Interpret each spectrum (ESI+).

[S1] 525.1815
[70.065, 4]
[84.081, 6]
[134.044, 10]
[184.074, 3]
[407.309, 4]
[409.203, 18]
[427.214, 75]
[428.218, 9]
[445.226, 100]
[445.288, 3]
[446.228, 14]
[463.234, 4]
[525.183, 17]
Mass differences fit SO3 to 445.226. Small ions: 84.081 C5H10N+. Formula: undetermined. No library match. It comes off at 4.2 min.

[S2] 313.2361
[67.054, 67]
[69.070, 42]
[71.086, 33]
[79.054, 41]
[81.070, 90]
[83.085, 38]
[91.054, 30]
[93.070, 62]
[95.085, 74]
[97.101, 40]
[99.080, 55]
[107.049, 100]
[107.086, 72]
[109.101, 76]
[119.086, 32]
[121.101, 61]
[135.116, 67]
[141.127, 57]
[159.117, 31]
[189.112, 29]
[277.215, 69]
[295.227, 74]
Mass differences fit H2O to 295.227, 2 H2O to 277.215. Small ions: 141.127 C9H17O+, 135.116 C10H15+, 121.101 C9H13+, 109.101 C8H13+, 107.086 C8H11+, 107.049 C7H7O+, 99.080 C6H11O+, 97.101 C7H13+, 95.085 C7H11+, 93.070 C7H9+, 91.054 C7H7+, 83.085 C6H11+, 81.070 C6H9+, 79.054 C6H7+, 71.086 C5H11+, 69.070 C5H9+, 67.054 C5H7+. Formula: undetermined. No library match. It comes off at 4.2 min.

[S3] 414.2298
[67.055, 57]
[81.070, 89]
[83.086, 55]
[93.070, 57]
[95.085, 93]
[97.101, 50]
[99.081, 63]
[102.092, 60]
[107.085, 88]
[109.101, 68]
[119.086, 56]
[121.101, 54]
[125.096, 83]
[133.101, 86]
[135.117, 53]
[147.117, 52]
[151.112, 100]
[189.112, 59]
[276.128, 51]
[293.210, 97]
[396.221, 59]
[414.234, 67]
Tentative composition C21H36NO5S+. A better scan would help confirm this. Estimated probability 0.70. It comes off at 4.2 min.
Assigned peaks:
  414.234 precursor
  396.221 C21H34NO4S+ (H2O lost)
  293.210 C18H29O3+ (C3H7NO2S lost)
  189.112 C9H17O4+
  151.112 C10H15O+
  147.117 C11H15+
  135.117 C10H15+
  133.101 C10H13+
  125.096 C8H13O+
  121.101 C9H13+
  119.086 C9H11+
  109.101 C8H13+
  107.085 C8H11+
  102.092 C5H12NO+
  99.081 C6H11O+
  97.101 C7H13+
  95.085 C7H11+
  93.070 C7H9+
  83.086 C6H11+
  81.070 C6H9+
  67.055 C5H7+

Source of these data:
Species: Mus musculus
Mass spectrometer: Q Exactive
Preparation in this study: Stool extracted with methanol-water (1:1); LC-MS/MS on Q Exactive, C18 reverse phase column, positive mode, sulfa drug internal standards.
Sample metadata: treatment: MV; strain: C57BL/6N; time: post stress; method: C18 reverse phase, positive mode, Q Exactive; latitude and longitude as deposited: 42.06 N, 87.67 W; extract: methanol-water (1:1); material: stool; sleep: ad libitum
Data set: ONR Primary - Stool
Tags: sleep, GNPS, ONR, Stool, Metabolomics
MassIVE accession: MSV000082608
